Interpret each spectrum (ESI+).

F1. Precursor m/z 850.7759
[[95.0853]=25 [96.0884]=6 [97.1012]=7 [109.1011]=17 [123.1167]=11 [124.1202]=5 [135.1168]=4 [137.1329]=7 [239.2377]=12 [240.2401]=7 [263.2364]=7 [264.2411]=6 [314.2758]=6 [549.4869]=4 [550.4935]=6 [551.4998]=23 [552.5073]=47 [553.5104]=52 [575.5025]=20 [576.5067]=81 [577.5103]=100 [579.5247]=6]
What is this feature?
The ion is C53H102NO6+. What was isolated is the M+2 isotope of that ion. tR 1673 s.

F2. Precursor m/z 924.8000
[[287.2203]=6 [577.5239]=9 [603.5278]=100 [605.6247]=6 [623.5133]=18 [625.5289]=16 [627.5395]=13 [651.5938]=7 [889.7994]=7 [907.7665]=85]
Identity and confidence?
The ion is C59H106NO6+. tR 1665 s.

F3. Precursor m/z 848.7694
[[549.5737]=32 [551.5639]=100 [575.5789]=78[C39H75O2+] [577.5802]=30 [579.6135]=5 [831.7943]=9]
What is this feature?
The ion is C53H102NO6+. Likely class: Glycerolipids. This scan alone may not settle the call. Confidence 0.97. tR 1681 s.

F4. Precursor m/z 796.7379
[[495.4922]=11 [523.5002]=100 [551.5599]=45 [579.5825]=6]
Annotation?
Ion formula probably C49H98NO6+. This scan alone may not settle the call. tR 1665 s.

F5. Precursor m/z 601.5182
[[91.0539]=4[C7H7+] [93.0696]=15[C7H9+] [95.0853]=59[C7H11+] [97.0646]=3[C6H9O+] [97.1010]=19[C7H13+] [99.0802]=3[C6H11O+] [105.0697]=4[C8H9+] [107.0854]=16[C8H11+] [109.1011]=40[C8H13+] [111.0806]=4[C7H11O+] [111.1167]=10[C8H15+] [119.0855]=6[C9H11+] [121.1012]=32[C9H13+] [123.1169]=24[C9H15+] [133.1013]=9[C10H13+] [135.1169]=31[C10H15+] [137.1327]=12[C10H17+] [139.1116]=3[C9H15O+] [147.1170]=6[C11H15+] [149.1326]=18[C11H17+] [151.1482]=6[C11H19+] [153.1275]=5[C10H17O+] [161.1326]=8[C12H17+] [163.1482]=11[C12H19+] [165.1637]=5[C12H21+] [175.1483]=7[C13H19+] [177.1639]=4[C13H21+] [189.1640]=3[C14H21+] [245.2266]=8[C18H29+] [247.2424]=9[C18H31+] [263.2371]=22[C18H31O+] [265.2528]=17[C18H33O+] [339.2904]=3[C21H39O3+] [527.4827]=5[C36H63O2+ (loss of C3H6O2)] [545.4933]=8[C36H65O3+ (loss of C3H4O)] [601.5192]=100[precursor]]
Which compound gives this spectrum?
Ion formula probably C39H69O4+. Confidence 0.85. tR 1667 s.

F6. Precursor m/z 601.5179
[[91.0540]=6[C7H7+] [93.0697]=18[C7H9+] [95.0853]=60[C7H11+] [97.0647]=4[C6H9O+] [97.1009]=18[C7H13+] [105.0698]=6[C8H9+] [107.0854]=18[C8H11+] [109.1011]=40[C8H13+] [111.0803]=3[C7H11O+] [111.1167]=8[C8H15+] [119.0856]=7[C9H11+] [121.1012]=32[C9H13+] [123.1169]=21[C9H15+] [133.1013]=10[C10H13+] [135.1170]=30[C10H15+] [137.1327]=12[C10H17+] [147.1170]=8[C11H15+] [149.1326]=18[C11H17+] [151.1482]=6[C11H19+] [153.1274]=4[C10H17O+] [161.1327]=10[C12H17+] [163.1483]=11[C12H19+] [165.1641]=4[C12H21+] [175.1484]=7[C13H19+] [177.1637]=5[C13H21+] [189.1641]=4[C14H21+] [245.2269]=6[C18H29+] [247.2425]=7[C18H31+] [261.2215]=5[C18H29O+] [263.2372]=19[C18H31O+] [265.2527]=14[C18H33O+] [289.2525]=5[C20H33O+] [339.2890]=4[C21H39O3+] [527.4838]=4[C36H63O2+ (loss of C3H6O2)] [545.4924]=7[C36H65O3+ (loss of C3H4O)] [601.5192]=100[precursor]]
Annotation?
Likely formula C39H70O5 ([M+H-H2O]+, ion C39H69O4+). Confidence 0.85. tR 1677 s.

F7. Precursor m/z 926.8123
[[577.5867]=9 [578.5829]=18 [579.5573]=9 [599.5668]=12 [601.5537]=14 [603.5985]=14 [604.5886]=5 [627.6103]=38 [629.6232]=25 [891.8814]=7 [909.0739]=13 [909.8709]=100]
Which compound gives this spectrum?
The ion is C59H108NO6+. This scan alone may not settle the call. tR 1671 s.

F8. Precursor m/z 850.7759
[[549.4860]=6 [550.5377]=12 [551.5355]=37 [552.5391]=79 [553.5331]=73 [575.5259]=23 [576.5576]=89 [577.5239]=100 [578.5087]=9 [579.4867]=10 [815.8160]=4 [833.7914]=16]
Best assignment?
The ion is C53H102NO6+. What was isolated is the M+2 isotope of that ion. tR 1673 s.

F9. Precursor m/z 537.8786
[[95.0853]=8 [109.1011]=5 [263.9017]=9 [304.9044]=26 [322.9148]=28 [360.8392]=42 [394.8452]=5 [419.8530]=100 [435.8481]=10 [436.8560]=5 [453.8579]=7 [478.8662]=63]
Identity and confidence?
Reads as inorganic or metal-containing ion. Confidence 0.80. tR 1673 s.

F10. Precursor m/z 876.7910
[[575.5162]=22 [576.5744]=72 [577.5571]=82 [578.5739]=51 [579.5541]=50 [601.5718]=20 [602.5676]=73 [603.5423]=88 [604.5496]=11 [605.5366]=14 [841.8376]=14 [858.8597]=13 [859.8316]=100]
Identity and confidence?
Ion formula probably C55H104NO6+. What was isolated is the M+2 isotope of that ion. tR 1665 s.

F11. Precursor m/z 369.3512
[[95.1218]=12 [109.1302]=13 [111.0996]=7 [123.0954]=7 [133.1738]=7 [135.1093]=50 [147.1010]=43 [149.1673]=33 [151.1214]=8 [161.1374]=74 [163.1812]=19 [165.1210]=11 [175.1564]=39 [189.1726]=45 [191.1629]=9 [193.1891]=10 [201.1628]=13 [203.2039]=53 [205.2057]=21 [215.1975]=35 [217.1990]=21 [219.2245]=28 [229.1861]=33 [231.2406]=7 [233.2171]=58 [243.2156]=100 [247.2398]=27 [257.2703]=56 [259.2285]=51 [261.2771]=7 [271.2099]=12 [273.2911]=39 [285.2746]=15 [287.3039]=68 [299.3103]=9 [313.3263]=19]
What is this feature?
Ion formula probably C27H45+. This scan alone may not settle the call. Some main peaks are unassigned, so the spectrum may be mixed. tR 1679 s.

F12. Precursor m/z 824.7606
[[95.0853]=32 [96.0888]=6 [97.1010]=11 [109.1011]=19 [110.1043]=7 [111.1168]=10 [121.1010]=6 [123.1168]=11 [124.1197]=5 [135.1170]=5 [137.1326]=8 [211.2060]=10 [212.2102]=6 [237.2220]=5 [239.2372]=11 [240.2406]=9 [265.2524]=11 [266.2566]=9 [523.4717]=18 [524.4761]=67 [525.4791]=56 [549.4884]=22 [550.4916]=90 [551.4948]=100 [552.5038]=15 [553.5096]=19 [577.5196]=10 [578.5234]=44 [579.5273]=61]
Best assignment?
Ion formula probably C51H100NO6+. What was isolated is the M+2 isotope of that ion. tR 1663 s.

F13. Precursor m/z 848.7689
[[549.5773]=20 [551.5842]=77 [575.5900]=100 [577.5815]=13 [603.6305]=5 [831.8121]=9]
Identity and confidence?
The ion is C53H102NO6+. This scan alone may not settle the call. tR 1670 s.

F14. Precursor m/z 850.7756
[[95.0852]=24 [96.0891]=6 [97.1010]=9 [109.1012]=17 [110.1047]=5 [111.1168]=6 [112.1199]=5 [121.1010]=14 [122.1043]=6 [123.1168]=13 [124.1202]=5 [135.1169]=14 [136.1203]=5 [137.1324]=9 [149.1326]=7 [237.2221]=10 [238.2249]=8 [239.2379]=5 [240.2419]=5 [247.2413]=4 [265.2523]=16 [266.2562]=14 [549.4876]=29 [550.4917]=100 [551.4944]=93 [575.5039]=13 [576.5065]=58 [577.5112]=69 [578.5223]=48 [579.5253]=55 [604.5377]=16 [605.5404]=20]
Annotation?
Ion formula probably C53H102NO6+. What was isolated is the M+2 isotope of that ion. tR 1662 s.

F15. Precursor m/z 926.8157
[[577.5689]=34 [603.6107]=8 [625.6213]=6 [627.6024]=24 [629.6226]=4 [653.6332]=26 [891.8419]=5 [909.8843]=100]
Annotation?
Ion formula probably C59H108NO6+. Some main peaks are unassigned, so the spectrum may be mixed. tR 1680 s.

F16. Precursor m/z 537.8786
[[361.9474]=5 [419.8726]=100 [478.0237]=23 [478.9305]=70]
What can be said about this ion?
Reads as inorganic or metal-containing ion. Confidence 0.65. tR 1673 s.

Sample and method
Source: Homo sapiens
MS platform: LTQ Velos ETD
Sample: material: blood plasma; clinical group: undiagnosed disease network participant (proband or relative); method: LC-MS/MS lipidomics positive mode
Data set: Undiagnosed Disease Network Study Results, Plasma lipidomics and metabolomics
